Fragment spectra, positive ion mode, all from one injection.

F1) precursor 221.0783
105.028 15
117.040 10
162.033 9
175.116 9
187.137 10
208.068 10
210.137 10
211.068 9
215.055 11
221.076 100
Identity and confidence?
Ion formula probably C10H14NaO4+. This scan alone may not settle the call. RT 1.9 min.

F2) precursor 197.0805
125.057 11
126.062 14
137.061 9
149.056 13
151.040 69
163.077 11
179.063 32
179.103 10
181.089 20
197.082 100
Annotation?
Unassigned. RT 1.9 min.

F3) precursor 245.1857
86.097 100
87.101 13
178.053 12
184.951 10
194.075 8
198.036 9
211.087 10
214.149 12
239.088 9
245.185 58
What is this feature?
Likely formula C12H24N2O3 ([M+H]+, ion C12H25N2O3+). Likely class: Carboxylic acids and derivatives. Estimated probability 0.89. RT 2.0 min.
Peak formulas, by exact mass: 86.097 C5H12N+; 245.185 precursor
Structure candidates for C12H24N2O3 [M+H]+, most likely first: Leucylleucine, CC(C)CC(N)C(=O)NC(CC(C)C)C(=O)O, p=0.07; H-Leu-Ile-OH, CCC(C)C(NC(=O)C(N)CC(C)C)C(=O)O, p=0.05; other, p=0.88

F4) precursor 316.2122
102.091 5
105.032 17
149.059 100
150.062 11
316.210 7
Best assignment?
Ion formula probably C16H30NO5+. This scan alone may not settle the call. Estimated probability 0.85. RT 2.0 min.
Peak formulas, by exact mass: 102.091 C5H12NO+; 105.032 C7H5O+; 149.059 C9H9O2+; 316.210 precursor

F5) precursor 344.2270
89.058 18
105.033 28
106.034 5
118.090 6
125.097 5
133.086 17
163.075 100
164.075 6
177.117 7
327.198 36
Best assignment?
[M+NH4]+ of C14H30O8; best candidate, uncertain: heptaethylene glycol, OCCOCCOCCOCCOCCOCCOCCO. This scan alone may not settle the call. Estimated probability 0.51. RT 2.0 min.
Peak formulas, by exact mass: 105.033 C7H5O+; 133.086 C6H13O3+; 163.075 C10H11O2+
Structure candidates for C14H30O8 [M+NH4]+, most likely first: heptaethylene glycol, OCCOCCOCCOCCOCCOCCOCCO, p=0.51; other, p=0.49

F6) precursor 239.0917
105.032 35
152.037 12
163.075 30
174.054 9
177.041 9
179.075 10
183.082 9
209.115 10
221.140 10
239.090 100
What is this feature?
Ion formula probably C12H15O5+. RT 2.1 min.

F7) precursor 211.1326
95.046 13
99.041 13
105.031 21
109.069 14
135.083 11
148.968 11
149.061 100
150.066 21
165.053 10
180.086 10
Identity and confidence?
Ion formula C12H19O3+; adduct and structure open. This scan alone may not settle the call. RT 2.1 min.

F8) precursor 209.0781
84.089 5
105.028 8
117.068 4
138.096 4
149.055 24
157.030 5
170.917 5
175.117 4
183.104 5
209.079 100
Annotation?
Ion formula probably C9H14NaO4+. This scan alone may not settle the call. RT 2.2 min.

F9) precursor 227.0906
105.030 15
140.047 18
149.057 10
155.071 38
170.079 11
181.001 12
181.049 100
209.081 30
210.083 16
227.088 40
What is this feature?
Ion formula probably C11H15O5+. Estimated probability 0.57. RT 2.2 min.
Peak formulas, by exact mass: 140.047 C7H8O3+•; 155.071 C8H11O3+ (C3H4O2 lost); 181.049 C9H9O4+ (C2H6O lost); 209.081 C11H13O4+ (H2O lost); 227.088 precursor
Structure candidates for C11H14O5 [M+H]+, most likely first: COc1cc(C(=O)CCO)cc(OC)c1O, p=0.10; other, p=0.90

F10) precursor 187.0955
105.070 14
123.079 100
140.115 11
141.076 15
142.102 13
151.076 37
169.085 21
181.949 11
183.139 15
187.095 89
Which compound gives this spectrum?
Ion formula probably C9H15O4+. This scan alone may not settle the call. RT 2.2 min.

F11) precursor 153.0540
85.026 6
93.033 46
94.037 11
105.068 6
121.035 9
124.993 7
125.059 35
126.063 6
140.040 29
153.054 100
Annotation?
Ion formula C8H9O3+; adduct and structure open. This scan alone may not settle the call. RT 2.2 min.

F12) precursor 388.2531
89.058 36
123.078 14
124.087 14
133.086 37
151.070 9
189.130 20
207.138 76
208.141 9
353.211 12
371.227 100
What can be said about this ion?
Ion formula probably C16H38NO9+. RT 2.2 min.

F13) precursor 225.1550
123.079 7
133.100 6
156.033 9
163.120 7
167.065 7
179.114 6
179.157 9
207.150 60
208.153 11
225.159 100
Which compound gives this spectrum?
No confident match or formula. RT 2.3 min.

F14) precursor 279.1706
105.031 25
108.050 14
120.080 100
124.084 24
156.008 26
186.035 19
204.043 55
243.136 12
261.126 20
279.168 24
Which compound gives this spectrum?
Ion formula probably C15H23N2O3+. RT 2.3 min.

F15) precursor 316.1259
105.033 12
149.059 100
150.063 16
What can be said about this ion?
Likely Diethylene glycol dibenzoate, O=C(OCCOCCOC(=O)c1ccccc1)c1ccccc1 (C18H18O5, [M+H]+). What was isolated is the M+1 isotope of that ion. Estimated probability 0.74. RT 2.3 min.

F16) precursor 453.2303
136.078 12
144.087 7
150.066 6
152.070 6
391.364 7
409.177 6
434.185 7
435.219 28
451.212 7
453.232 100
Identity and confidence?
Neutral losses: H2O to 435.219. Fragments with one fitting formula: 152.070 C8H10NO2+. RT 2.3 min.

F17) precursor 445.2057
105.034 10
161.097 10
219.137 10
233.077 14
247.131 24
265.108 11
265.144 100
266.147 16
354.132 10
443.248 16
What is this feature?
Ion formula C21H33O10+; adduct and structure open. This scan alone may not settle the call. RT 2.4 min.

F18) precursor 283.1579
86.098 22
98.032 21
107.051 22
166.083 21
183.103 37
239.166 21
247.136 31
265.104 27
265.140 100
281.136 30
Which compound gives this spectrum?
Neutral losses: 2 H2O to 247.136, CO2 to 239.166. RT 2.4 min.

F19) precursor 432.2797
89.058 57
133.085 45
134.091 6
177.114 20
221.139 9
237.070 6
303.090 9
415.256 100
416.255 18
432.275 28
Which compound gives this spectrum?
Ion formula probably C18H42NO10+. This ion alone may not settle the call. RT 2.4 min.

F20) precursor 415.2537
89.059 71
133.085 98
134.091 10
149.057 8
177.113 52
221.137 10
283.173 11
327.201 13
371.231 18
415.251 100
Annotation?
Likely Nonaethylene glycol, OCCOCCOCCOCCOCCOCCOCCOCCOCCO (C18H38O10, [M+H]+). Likely class: Organooxygen compounds. This scan alone may not settle the call. Estimated probability 0.90. RT 2.4 min.
Peak formulas, by exact mass: 89.059 C4H9O2+ from *CCOCCO; 133.085 C6H13O3+ from *CCOCCOCCO; 221.137 C10H21O5+ from *CCOCCOCCOCCOCCO; 283.173 C12H27O7+ from *OCCOCCOCCOCCOCCOCCO; 327.201 C14H31O8+ from *OCCOCCOCCOCCOCCOCCOCCO; 415.251 precursor
Structure candidates for C18H38O10 [M+H]+, most likely first: Nonaethylene glycol, OCCOCCOCCOCCOCCOCCOCCOCCOCCO, p=0.90; other, p=0.10

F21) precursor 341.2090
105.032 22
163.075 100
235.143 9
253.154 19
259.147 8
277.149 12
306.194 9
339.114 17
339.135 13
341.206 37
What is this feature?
Ion formula probably C20H30NaO3+. Estimated probability 0.57. RT 2.5 min.
Peak formulas, by exact mass: 105.032 C7H5O+; 163.075 C10H11O2+; 341.206 precursor

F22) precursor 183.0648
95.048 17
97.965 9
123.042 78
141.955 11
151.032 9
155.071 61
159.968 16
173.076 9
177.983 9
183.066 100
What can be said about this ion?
Likely formula C9H10O4 ([M+H]+, ion C9H11O4+). RT 2.5 min.

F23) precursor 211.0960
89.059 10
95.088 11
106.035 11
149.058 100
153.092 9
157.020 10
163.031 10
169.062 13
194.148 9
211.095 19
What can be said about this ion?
Ion formula probably C11H15O4+. Estimated probability 0.59. RT 2.5 min.
Peak formulas, by exact mass: 89.059 C4H9O2+; 149.058 C9H9O2+ (C2H6O2 lost); 211.095 precursor

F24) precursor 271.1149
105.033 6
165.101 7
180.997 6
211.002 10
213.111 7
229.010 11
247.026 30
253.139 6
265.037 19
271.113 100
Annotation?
Unassigned. RT 2.5 min.

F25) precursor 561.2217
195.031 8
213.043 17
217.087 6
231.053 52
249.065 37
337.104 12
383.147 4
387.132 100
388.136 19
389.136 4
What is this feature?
Candidate ion formulas, none certain: C23H37N4O10S+ 0.23. RT 2.5 min.

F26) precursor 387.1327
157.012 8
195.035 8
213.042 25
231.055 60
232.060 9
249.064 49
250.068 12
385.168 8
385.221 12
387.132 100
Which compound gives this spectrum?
Fragments with one fitting formula: 157.012 C6H5O5+. RT 2.5 min.

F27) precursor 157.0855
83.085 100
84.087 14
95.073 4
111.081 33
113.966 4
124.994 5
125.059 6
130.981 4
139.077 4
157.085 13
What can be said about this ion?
Likely formula C8H12O3 ([M+H]+, ion C8H13O3+). This scan alone may not settle the call. Estimated probability 0.82. RT 2.5 min.
Peak formulas, by exact mass: 83.085 C6H11+ (C2H2O3 lost); 125.059 C7H9O2+ (CH4O lost); 157.085 precursor
Structure candidates for C8H12O3 [M+H]+, most likely first: 3,3,5-trimethyloxane-2,6-dione, CC1CC(C)(C)C(=O)OC1=O, p=0.10; other, p=0.90

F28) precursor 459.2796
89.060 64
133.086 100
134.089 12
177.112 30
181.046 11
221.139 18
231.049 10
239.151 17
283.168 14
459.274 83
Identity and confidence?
Fragments with one fitting formula: 133.086 C6H13O3+, 89.060 C4H9O2+. Possible markers: 133.086 (polyethylene glycol unit), 89.060 (polyethylene glycol unit). RT 2.5 min.

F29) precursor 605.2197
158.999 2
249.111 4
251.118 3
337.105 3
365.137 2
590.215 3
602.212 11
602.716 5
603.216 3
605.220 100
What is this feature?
Ion formula probably C28H38NaO13+. This scan alone may not settle the call. RT 2.6 min.

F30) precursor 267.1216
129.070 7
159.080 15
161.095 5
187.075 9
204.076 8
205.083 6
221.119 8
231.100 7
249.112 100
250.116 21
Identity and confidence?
Ion formula C14H19O5+; adduct and structure open. This scan alone may not settle the call. RT 2.6 min.

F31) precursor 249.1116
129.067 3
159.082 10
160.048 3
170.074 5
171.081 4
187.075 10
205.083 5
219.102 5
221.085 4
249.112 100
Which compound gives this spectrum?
Ion formula probably C14H17O4+. RT 2.6 min.

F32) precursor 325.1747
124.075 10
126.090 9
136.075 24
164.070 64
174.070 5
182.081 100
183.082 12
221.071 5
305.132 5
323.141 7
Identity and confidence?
Ion formula probably C16H25N2O5+. This scan alone may not settle the call. Estimated probability 0.80. RT 2.6 min.
Peak formulas, by exact mass: 124.075 C7H10NO+; 126.090 C7H12NO+; 136.075 C8H10NO+; 164.070 C9H10NO2+; 182.081 C9H12NO3+

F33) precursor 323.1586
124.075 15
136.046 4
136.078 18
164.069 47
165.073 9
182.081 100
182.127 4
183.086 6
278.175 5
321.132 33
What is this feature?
Ion formula probably C16H23N2O5+. This scan alone may not settle the call. RT 2.6 min.

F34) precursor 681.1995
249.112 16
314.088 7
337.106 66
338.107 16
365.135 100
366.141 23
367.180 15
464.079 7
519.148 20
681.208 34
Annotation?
Ion formula probably C29H38NaO17+. Estimated probability 0.53. RT 2.6 min.
Peak formulas, by exact mass: 249.112 C14H17O4+; 337.106 C20H17O5+; 365.135 C20H22NaO5+; 519.148 C25H27O12+

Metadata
Sample origin: Homo sapiens
Acquired on: maXis
Study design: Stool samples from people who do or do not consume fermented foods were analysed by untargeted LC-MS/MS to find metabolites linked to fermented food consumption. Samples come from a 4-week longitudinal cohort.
Material: feces
Dataset: Danone fermentation study
Keywords: fecal, fermentation, fermented foods
